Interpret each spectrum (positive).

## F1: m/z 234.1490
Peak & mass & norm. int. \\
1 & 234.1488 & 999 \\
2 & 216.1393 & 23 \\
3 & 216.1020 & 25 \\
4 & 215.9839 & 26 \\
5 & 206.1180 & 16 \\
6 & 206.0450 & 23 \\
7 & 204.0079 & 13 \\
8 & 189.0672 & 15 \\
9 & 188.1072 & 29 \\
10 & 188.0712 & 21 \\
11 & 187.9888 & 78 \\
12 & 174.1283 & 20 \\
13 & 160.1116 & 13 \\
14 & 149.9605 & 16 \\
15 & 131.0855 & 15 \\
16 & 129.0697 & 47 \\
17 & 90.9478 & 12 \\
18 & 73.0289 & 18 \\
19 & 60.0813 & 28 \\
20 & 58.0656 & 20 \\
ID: The ion is C14H20NO2+. This scan alone may not settle the call. Eluted at 1.7 min.

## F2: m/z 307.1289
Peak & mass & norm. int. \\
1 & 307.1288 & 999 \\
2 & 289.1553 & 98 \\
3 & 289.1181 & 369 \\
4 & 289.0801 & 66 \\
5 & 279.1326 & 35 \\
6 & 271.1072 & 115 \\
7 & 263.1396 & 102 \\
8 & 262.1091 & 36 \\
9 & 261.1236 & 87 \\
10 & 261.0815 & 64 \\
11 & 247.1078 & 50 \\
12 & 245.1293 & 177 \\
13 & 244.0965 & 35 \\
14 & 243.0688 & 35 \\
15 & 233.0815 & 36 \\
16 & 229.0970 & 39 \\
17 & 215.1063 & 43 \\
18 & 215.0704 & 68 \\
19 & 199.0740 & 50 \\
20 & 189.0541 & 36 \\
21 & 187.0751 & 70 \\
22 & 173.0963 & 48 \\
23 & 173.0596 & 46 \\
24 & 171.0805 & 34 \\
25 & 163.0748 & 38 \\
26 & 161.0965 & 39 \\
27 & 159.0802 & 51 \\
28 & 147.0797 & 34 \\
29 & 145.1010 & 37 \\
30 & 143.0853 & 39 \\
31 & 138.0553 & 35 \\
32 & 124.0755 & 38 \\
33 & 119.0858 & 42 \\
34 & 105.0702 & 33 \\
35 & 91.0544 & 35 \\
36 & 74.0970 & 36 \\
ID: The ion is C15H19N2O5+. This scan alone may not settle the call. Eluted at 1.7 min.
Assigned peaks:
74.0970: C4H12N+
91.0544: C7H7+
105.0702: C8H9+
119.0858: C9H11+
124.0755: C7H10NO+
138.0553: C7H8NO2+
143.0853: C11H11+
145.1010: C11H13+
159.0802: C11H11O+
161.0965: C11H13O+
163.0748: C10H11O2+
171.0805: C12H11O+
173.0596: C11H9O2+
173.0963: C12H13O+
187.0751: C12H11O2+
189.0541: C11H9O3+
215.0704: C13H11O3+ (loss of C2H8N2O2)
215.1063: C14H15O2+ (loss of CH4N2O3)
229.0970: C13H13N2O2+ (loss of C2H6O3)
233.0815: C13H13O4+ (loss of C2H6N2O)
244.0965: C14H14NO3+ (loss of CH5NO2)
245.1293: C14H17N2O2+ (loss of CH2O3)
247.1078: C13H15N2O3+ (loss of C2H4O2)
261.1236: C14H17N2O3+ (loss of CH2O2)
262.1091: C14H16NO4+ (loss of CH3NO)
263.1396: C14H19N2O3+ (loss of CO2)
289.1181: C15H17N2O4+ (loss of H2O)
307.1288: C15H19N2O5+ (precursor)

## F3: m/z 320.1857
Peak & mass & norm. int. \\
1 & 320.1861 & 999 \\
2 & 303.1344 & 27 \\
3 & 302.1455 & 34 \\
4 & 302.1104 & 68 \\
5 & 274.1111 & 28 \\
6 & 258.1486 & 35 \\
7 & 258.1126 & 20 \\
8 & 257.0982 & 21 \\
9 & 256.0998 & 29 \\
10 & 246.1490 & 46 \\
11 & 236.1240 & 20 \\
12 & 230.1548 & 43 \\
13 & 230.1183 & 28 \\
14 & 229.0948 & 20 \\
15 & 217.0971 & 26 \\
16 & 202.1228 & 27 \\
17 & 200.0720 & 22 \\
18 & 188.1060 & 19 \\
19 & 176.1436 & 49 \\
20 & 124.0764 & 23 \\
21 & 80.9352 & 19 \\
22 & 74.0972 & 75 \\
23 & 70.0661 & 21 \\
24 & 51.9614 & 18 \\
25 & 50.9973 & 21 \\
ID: Ion formula probably C18H26NO4+. Eluted at 1.7 min.

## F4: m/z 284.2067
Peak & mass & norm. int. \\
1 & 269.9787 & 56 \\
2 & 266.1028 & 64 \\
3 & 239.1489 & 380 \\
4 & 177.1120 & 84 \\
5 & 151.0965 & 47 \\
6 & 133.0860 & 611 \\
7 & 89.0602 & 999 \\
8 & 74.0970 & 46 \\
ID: Ion C12H30NO6+, likely [M+NH4]+ of C12H26O6; structure open. Eluted at 1.7 min.
Assigned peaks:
89.0602: C4H9O2+
133.0860: C6H13O3+
151.0965: C6H15O4+
239.1489: C10H23O6+ (loss of C2H7N)
Ranked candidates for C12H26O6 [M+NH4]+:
41% 3,6,9,12,15-Pentaoxaheptadecan-1-ol, CCOCCOCCOCCOCCOCCO
59% none of these

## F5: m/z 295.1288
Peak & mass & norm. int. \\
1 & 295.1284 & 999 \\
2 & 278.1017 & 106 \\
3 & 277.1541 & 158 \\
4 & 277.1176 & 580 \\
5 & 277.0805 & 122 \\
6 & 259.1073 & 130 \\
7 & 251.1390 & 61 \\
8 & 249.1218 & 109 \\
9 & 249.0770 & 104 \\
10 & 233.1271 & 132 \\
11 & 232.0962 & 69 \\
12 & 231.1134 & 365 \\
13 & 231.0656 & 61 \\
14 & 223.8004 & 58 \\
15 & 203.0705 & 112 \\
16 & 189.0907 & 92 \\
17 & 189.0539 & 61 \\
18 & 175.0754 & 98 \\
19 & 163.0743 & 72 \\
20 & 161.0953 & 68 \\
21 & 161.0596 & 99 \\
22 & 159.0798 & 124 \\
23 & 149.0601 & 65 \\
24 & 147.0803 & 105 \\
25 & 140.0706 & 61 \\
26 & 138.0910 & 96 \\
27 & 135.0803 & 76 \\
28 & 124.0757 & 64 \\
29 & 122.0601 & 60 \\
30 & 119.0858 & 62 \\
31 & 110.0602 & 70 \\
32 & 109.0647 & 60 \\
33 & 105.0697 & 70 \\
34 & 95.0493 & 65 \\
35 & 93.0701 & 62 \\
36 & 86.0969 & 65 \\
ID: The ion is C14H19N2O5+. Eluted at 1.7 min.
Assigned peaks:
86.0969: C5H12N+
93.0701: C7H9+
95.0493: C6H7O+
105.0697: C8H9+
109.0647: C7H9O+
110.0602: C6H8NO+
119.0858: C9H11+
122.0601: C7H8NO+
124.0757: C7H10NO+
135.0803: C9H11O+
138.0910: C8H12NO+
140.0706: C7H10NO2+
147.0803: C10H11O+
149.0601: C9H9O2+
161.0596: C10H9O2+
175.0754: C11H11O2+
189.0907: C12H13O2+
203.0705: C12H11O3+ (loss of C2H8N2O2)
231.0656: C13H11O4+ (loss of CH8N2O)
231.1134: C13H15N2O2+ (loss of CH2O2 + H2O)
249.0770: C13H13O5+ (loss of CH6N2)
251.1390: C13H19N2O3+ (loss of CO2)
295.1284: C14H19N2O5+ (precursor)

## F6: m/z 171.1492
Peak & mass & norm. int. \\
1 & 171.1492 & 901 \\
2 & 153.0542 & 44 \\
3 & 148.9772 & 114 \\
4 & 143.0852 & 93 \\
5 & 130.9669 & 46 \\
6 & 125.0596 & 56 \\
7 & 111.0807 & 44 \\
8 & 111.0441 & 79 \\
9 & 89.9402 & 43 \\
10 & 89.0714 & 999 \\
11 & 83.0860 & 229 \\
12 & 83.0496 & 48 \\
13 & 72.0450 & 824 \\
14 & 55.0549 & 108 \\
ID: Ion C9H19N2O+, likely [M+H]+ of C9H18N2O; structure open. Eluted at 1.7 min.
Assigned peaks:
55.0549: C4H7+
72.0450: C3H6NO+ (loss of C6H13N)
83.0496: C5H7O+ (loss of C4H12N2)
83.0860: C6H11+ (loss of C3H8N2O)
89.0714: C3H9N2O+ (loss of C6H10)
111.0807: C7H11O+ (loss of C2H8N2)
171.1492: C9H19N2O+ (precursor)
Ranked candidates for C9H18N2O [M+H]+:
14% 3-Cyclohexyl-1,1-dimethylurea, CN(C)C(=O)NC1CCCCC1
86% none of these

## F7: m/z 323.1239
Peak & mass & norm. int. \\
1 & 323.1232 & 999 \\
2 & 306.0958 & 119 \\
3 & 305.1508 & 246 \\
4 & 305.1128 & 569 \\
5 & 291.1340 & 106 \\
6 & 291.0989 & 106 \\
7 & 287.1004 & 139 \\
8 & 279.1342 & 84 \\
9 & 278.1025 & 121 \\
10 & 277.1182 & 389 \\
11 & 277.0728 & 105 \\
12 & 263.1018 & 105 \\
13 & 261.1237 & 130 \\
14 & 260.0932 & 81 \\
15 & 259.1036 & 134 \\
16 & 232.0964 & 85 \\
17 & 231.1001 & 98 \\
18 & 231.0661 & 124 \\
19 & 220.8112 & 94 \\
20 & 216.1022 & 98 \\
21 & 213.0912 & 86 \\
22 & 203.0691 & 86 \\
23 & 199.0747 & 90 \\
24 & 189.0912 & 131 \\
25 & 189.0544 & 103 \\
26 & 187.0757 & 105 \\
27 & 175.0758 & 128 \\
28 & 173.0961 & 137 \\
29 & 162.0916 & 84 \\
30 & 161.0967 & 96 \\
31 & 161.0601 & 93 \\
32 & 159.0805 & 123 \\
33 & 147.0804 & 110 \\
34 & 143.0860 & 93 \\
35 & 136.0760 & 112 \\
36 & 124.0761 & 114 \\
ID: The ion is C15H19N2O6+. Eluted at 1.7 min.
Assigned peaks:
124.0761: C7H10NO+
136.0760: C8H10NO+
143.0860: C11H11+
147.0804: C10H11O+
159.0805: C11H11O+
161.0601: C10H9O2+
161.0967: C11H13O+
162.0916: C10H12NO+
173.0961: C12H13O+
175.0758: C11H11O2+
187.0757: C12H11O2+
189.0544: C11H9O3+
189.0912: C12H13O2+
213.0912: C14H13O2+
216.1022: C13H14NO2+
231.0661: C13H11O4+ (loss of C2H8N2O2)
260.0932: C14H14NO4+ (loss of CH5NO2)
261.1237: C14H17N2O3+ (loss of CH2O3)
277.1182: C14H17N2O4+ (loss of CH2O2)
278.1025: C14H16NO5+ (loss of CH3NO)
279.1342: C14H19N2O4+ (loss of CO2)
291.0989: C14H15N2O5+ (loss of CH4O)
323.1232: C15H19N2O6+ (precursor)

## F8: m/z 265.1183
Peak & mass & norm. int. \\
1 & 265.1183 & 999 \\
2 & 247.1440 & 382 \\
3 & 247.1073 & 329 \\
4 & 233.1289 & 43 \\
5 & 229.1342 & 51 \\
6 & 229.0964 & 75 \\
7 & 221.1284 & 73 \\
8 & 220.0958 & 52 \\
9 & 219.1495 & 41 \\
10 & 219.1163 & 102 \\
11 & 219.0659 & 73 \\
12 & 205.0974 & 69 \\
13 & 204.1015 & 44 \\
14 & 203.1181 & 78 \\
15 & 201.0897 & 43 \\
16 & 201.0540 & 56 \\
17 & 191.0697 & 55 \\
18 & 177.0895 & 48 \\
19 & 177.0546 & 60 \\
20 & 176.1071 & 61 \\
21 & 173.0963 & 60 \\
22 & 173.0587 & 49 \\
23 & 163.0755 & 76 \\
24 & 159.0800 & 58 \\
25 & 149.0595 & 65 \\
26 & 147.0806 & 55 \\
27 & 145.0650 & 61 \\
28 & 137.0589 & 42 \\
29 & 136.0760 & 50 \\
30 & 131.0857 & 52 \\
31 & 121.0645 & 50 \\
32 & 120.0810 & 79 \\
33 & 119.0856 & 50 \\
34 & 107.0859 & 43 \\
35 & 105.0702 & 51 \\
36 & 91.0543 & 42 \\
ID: Ion C13H17N2O4+, likely [M+H]+ of C13H16N2O4; structure open. Eluted at 1.8 min.
Assigned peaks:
91.0543: C7H7+
105.0702: C8H9+
107.0859: C8H11+
119.0856: C9H11+
120.0810: C8H10N+
121.0645: C8H9O+
131.0857: C10H11+
136.0760: C8H10NO+
145.0650: C10H9O+
147.0806: C10H11O+
149.0595: C9H9O2+
159.0800: C11H11O+
163.0755: C10H11O2+
173.0963: C12H13O+ (loss of CH4N2O3)
176.1071: C11H14NO+ (loss of C2H3NO3)
177.0546: C10H9O3+ (loss of C3H8N2O)
203.1181: C12H15N2O+ (loss of CH2O3)
204.1015: C12H14NO2+ (loss of CH3NO2)
205.0974: C11H13N2O2+ (loss of C2H4O2)
219.0659: C12H11O4+ (loss of CH6N2)
221.1284: C12H17N2O2+ (loss of CO2)
265.1183: C13H17N2O4+ (precursor)

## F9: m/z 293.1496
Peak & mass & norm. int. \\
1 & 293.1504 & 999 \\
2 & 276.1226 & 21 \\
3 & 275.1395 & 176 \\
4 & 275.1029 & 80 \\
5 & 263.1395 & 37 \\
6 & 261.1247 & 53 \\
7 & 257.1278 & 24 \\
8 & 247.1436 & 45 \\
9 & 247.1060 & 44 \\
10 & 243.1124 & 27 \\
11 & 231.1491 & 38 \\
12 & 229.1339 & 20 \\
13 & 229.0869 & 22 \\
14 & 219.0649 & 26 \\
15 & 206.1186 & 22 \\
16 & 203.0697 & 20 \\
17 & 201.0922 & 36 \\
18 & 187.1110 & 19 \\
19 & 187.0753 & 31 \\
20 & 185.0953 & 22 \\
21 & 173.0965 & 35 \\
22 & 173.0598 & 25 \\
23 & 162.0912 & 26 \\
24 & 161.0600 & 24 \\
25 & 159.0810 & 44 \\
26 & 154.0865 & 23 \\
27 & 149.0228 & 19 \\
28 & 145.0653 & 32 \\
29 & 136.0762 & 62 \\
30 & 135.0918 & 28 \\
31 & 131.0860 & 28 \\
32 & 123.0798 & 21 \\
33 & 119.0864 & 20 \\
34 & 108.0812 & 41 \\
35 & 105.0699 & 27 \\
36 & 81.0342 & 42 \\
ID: The ion is C15H21N2O4+. This scan alone may not settle the call. Eluted at 1.8 min.
Assigned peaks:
81.0342: C5H5O+
105.0699: C8H9+
108.0812: C7H10N+
119.0864: C9H11+
131.0860: C10H11+
135.0918: C8H11N2+
136.0762: C8H10NO+
145.0653: C10H9O+
149.0228: C8H5O3+
154.0865: C8H12NO2+
159.0810: C11H11O+
161.0600: C10H9O2+
162.0912: C10H12NO+
173.0598: C11H9O2+
173.0965: C12H13O+
187.0753: C12H11O2+
201.0922: C13H13O2+ (loss of C2H8N2O2)
206.1186: C12H16NO2+ (loss of C3H5NO2)
219.0649: C12H11O4+ (loss of C3H10N2)
229.0869: C14H13O3+ (loss of CH8N2O)
229.1339: C14H17N2O+ (loss of CH2O2 + H2O)
231.1491: C14H19N2O+ (loss of CH2O3)
261.1247: C14H17N2O3+ (loss of CH4O)
263.1395: C14H19N2O3+ (loss of CH2O)
275.1395: C15H19N2O3+ (loss of H2O)
293.1504: C15H21N2O4+ (precursor)

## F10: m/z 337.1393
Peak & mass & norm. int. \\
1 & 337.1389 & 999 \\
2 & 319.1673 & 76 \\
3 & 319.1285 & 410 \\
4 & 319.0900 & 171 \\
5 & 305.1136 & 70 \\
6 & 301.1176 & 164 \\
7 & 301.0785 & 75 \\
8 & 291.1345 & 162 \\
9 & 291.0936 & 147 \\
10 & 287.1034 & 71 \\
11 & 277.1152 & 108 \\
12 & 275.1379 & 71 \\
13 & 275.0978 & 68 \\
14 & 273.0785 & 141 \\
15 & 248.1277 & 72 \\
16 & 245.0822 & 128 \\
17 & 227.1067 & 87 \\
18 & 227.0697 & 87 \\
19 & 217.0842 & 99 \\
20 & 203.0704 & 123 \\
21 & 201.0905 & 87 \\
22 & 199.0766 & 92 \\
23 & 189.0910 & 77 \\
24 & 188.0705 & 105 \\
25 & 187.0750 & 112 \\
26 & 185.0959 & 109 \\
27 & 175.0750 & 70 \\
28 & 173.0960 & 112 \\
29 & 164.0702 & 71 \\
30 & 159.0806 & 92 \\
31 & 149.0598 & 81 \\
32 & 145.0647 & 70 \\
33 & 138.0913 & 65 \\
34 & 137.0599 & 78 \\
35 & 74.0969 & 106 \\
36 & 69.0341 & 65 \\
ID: Ion formula probably C16H21N2O6+. Eluted at 1.8 min.

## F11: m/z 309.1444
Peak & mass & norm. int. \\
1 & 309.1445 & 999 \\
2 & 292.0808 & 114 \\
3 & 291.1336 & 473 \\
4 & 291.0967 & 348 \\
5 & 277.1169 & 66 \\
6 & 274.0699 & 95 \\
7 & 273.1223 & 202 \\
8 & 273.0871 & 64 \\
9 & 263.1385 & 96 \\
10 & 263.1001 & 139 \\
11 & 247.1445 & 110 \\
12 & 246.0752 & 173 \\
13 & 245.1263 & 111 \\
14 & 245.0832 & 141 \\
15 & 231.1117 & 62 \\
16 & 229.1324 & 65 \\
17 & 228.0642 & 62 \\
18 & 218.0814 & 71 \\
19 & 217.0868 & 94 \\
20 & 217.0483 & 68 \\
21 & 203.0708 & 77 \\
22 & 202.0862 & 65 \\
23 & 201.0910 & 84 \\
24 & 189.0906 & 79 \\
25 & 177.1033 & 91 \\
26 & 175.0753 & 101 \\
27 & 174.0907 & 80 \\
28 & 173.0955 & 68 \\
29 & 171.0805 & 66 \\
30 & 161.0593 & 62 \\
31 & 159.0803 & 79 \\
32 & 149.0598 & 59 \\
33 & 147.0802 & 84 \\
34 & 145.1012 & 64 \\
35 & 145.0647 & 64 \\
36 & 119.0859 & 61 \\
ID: Ion formula probably C15H21N2O5+. Eluted at 1.8 min.

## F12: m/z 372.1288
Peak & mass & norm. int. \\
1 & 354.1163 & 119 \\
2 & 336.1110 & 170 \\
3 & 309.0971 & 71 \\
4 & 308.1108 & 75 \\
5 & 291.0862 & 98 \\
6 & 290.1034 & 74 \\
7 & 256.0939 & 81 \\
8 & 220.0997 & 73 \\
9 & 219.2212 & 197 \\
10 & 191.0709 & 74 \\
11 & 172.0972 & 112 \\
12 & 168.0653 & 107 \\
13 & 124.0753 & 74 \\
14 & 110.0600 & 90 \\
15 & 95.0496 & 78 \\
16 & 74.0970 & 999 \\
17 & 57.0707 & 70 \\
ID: Formula candidates: C16H22NO9+ (51% of fragment height). The first would be C16H21NO9 as [M+H]+. Assuming C16H22NO9+: fragment formulas: 309.0971 C15H17O7+, 291.0862 C15H15O6+, 290.1034 C15H16NO5+, 191.0709 C11H11O3+, 172.0972 C8H14NO3+, 168.0653 C8H10NO3+, 124.0753 C7H10NO+, 110.0600 C6H8NO+, 95.0496 C6H7O+, 74.0970 C4H12N+, 57.0707 C4H9+. Eluted at 1.8 min.

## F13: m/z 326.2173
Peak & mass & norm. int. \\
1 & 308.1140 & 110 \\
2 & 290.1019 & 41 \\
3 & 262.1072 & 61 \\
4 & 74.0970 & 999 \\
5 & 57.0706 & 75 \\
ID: Formula candidates: C14H32NO7+ (33% of fragment height). By mass alone: 74.0970 C4H12N+. Eluted at 1.8 min.

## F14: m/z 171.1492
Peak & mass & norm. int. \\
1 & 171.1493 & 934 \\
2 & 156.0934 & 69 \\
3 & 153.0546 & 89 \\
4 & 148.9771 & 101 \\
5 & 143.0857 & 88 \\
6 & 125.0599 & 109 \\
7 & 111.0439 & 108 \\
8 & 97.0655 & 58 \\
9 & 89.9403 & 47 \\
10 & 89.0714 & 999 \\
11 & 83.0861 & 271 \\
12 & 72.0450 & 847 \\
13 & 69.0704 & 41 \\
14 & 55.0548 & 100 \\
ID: [M+H]+ of C9H18N2O; a weak lead is 3-Cyclohexyl-1,1-dimethylurea, CN(C)C(=O)NC1CCCCC1 or something close to it. Eluted at 1.8 min.
Assigned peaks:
55.0548: C4H7+
69.0704: C5H9+
72.0450: C3H6NO+ (loss of C6H13N)
83.0861: C6H11+ (loss of C3H8N2O)
89.0714: C3H9N2O+ (loss of C6H10)
97.0655: C6H9O+ (loss of C3H10N2)
171.1493: C9H19N2O+ (precursor)
Ranked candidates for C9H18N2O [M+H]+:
39% 3-Cyclohexyl-1,1-dimethylurea, CN(C)C(=O)NC1CCCCC1
61% none of these

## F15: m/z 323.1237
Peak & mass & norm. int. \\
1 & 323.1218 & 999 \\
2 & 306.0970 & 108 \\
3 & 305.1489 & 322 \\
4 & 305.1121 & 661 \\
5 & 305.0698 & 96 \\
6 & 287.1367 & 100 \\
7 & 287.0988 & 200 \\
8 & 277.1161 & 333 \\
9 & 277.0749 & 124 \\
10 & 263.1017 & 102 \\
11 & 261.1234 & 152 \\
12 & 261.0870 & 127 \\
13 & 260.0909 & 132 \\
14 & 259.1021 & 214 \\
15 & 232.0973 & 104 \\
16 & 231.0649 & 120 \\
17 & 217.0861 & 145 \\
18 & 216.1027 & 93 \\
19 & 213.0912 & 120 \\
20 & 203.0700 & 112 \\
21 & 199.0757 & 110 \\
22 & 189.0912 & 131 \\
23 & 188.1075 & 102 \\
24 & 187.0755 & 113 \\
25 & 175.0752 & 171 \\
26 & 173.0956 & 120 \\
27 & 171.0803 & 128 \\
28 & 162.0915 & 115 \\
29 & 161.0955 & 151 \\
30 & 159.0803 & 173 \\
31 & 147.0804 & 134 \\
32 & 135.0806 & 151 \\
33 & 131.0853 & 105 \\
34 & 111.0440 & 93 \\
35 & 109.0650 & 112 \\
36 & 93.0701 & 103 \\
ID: Losses from the precursor: NH3 to 306.0970. By mass alone: 162.0915 C10H12NO+, 147.0804 C10H11O+, 135.0806 C9H11O+, 111.0440 C6H7O2+, 109.0650 C7H9O+, 93.0701 C7H9+. Eluted at 1.8 min.

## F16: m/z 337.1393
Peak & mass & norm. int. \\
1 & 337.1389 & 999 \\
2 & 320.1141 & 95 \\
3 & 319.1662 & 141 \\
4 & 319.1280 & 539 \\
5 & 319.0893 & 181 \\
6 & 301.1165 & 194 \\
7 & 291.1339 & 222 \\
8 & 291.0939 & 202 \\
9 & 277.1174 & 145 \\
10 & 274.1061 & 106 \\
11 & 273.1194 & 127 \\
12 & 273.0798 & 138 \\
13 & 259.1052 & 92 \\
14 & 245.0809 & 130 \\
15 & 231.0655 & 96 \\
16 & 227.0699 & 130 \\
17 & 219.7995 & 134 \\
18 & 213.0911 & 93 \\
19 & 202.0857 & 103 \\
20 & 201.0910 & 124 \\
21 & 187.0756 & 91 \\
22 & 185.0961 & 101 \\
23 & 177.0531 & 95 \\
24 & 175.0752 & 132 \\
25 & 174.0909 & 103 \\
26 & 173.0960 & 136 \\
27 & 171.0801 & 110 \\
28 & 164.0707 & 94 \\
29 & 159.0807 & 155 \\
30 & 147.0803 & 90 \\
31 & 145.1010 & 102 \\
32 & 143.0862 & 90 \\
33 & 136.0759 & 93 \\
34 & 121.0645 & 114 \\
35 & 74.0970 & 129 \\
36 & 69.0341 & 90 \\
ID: Ion C16H21N2O6+, likely [M+H]+ of C16H20N2O6; structure open. This scan alone may not settle the call. Eluted at 1.9 min.
Assigned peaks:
69.0341: C4H5O+
74.0970: C4H12N+
121.0645: C8H9O+
136.0759: C8H10NO+
143.0862: C11H11+
145.1010: C11H13+
147.0803: C10H11O+
159.0807: C11H11O+
164.0707: C9H10NO2+
171.0801: C12H11O+
173.0960: C12H13O+
174.0909: C11H12NO+
175.0752: C11H11O2+
185.0961: C13H13O+
187.0756: C12H11O2+
201.0910: C13H13O2+
213.0911: C14H13O2+
227.0699: C14H11O3+
231.0655: C13H11O4+
245.0809: C14H13O4+ (loss of C2H8N2O2)
259.1052: C11H17NO6+•
291.1339: C15H19N2O4+ (loss of CH2O2)
320.1141: C16H18NO6+ (loss of NH3)
337.1389: C16H21N2O6+ (precursor)

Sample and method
Source given for the study: environmental samples
Mass spectrometer: Q Exactive HF
Preparation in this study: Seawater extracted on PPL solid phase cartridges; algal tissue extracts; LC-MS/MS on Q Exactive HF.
Water position: Benthos
Setting: kelp forest site 2
Extract: PPL solid phase extraction
Material: seawater dissolved organic matter
Data set: Non-targeted Metabolomics from Kelp Forest Dissolved Organic Matter
MassIVE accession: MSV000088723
